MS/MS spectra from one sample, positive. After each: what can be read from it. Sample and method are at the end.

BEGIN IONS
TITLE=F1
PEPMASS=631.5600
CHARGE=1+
57.0340 13 C3H5O+
59.0497 100 C3H7O+
64.9778 22 C2H2K+
117.0911 26 C6H13O2+
175.1325 9
242.2855 7 C16H36N+
342.7393 8
423.7343 7
485.3007 10
631.5529 85 C38H76KN2O2+ (precursor)
END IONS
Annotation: Best ion formula, uncertain: C38H76KN2O2+. This ion alone may not settle the call. Retention time: 7.6 min.

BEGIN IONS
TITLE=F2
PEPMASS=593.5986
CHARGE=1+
309.3260 32 C20H41N2+
310.3091 100 C20H40NO+
311.3130 25
327.3369 23 C20H43N2O+
328.3401 6
593.5984 5 C38H77N2O2+ (precursor)
END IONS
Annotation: Tentatively CCCCCCCCCCCCCCCCCC(=O)NCCNC(=O)CCCCCCCCCCCCCCCCC or a related isomer (C38H76N2O2, [M+H]+). Likely class: Fatty Acyls. Retention time: 7.6 min.
Structure candidates for C38H76N2O2 [M+H]+, most likely first: CCCCCCCCCCCCCCCCCC(=O)NCCNC(=O)CCCCCCCCCCCCCCCCC 51%; none of these 49%

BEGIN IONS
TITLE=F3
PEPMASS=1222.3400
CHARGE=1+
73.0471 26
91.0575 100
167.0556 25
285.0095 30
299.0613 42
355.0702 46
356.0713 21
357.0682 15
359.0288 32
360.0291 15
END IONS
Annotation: Reads as siloxane background ion. Retention time: 7.6 min.

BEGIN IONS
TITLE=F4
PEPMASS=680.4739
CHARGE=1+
57.0340 12 C3H5O+
57.0704 15 C4H9+
59.0496 92 C3H7O+
87.0442 100
117.0912 19
439.2047 20 C26H32O4P+
495.2661 53 C30H40O4P+ (C12H27N lost)
496.2702 19
551.3284 20 C34H48O4P+ (C8H19N lost)
607.3918 18 C38H56O4P+ (C4H11N lost)
END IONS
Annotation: Best ion formula, uncertain: C42H67NO4P+. Retention time: 7.6 min.
Structure candidates for C42H63O4P [M+NH4]+, most likely first: Tris(2,4-di-tert-butylphenyl)phosphate, CC(C)(C)c1ccc(OP(=O)(Oc2ccc(C(C)(C)C)cc2C(C)(C)C)Oc2ccc(C(C)(C)C)cc2C(C)(C)C)c(C(C)(C)C)c1 24%; tris(3,5-ditert-butylphenyl) phosphate, CC(C)(C)c1cc(OP(=O)(Oc2cc(C(C)(C)C)cc(C(C)(C)C)c2)Oc2cc(C(C)(C)C)cc(C(C)(C)C)c2)cc(C(C)(C)C)c1 7%; tris(2,5-ditert-butylphenyl) phosphate, CC(C)(C)c1ccc(C(C)(C)C)c(OP(=O)(Oc2cc(C(C)(C)C)ccc2C(C)(C)C)Oc2cc(C(C)(C)C)ccc2C(C)(C)C)c1 4%; none of these 65%

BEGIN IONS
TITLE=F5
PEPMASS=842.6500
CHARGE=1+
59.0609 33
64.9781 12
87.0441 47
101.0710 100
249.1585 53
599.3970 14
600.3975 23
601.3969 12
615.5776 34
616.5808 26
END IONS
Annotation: Low-mass fragments fit 101.0710 C4H9N2O+, 87.0441 C4H7O2+, 59.0609 C2H7N2+. Retention time: 7.7 min.

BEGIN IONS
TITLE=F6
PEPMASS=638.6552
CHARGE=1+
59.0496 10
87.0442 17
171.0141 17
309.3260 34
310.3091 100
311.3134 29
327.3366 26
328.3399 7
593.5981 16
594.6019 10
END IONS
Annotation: Mass differences fit C2H7N to 593.5981. Low-mass fragments fit 87.0442 C4H7O2+, 59.0496 C3H7O+. Retention time: 7.7 min.

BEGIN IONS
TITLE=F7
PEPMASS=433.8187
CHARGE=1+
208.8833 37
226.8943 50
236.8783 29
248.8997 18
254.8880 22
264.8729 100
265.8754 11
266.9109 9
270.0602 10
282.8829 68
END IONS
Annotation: Reads as inorganic or metal-containing ion. Retention time: 7.8 min.

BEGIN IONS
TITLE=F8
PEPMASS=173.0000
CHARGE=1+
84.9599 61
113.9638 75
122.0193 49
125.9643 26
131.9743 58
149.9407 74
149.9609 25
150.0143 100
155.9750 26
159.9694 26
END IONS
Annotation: Reads as inorganic or metal-containing ion. Retention time: 7.9 min.

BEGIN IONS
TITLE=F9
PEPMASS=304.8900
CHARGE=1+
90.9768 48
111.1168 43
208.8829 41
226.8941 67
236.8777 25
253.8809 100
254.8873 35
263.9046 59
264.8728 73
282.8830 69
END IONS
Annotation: Reads as inorganic or metal-containing ion. Retention time: 8.2 min.

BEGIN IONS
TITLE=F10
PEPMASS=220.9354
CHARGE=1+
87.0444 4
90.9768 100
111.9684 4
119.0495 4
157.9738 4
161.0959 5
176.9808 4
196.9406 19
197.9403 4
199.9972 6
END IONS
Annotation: Reads as inorganic or metal-containing ion. Retention time: 8.7 min.

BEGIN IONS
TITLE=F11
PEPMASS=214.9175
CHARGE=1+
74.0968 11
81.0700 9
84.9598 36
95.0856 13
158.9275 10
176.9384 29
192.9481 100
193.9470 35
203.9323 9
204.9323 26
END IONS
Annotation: Reads as inorganic or metal-containing ion. Retention time: 8.7 min.

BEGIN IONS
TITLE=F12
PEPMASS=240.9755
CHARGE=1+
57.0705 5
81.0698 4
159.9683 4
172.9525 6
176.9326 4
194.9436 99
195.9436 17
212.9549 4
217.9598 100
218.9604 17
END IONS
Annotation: Reads as inorganic or metal-containing ion. Retention time: 9.0 min.

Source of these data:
Acquired on: Q Exactive
Sample: method: Q Exactive, Vanquish, DDA, positive mode; run type: blank
Data set: cyclic peptide 94NPD2 - positive mode
Tags: gnps
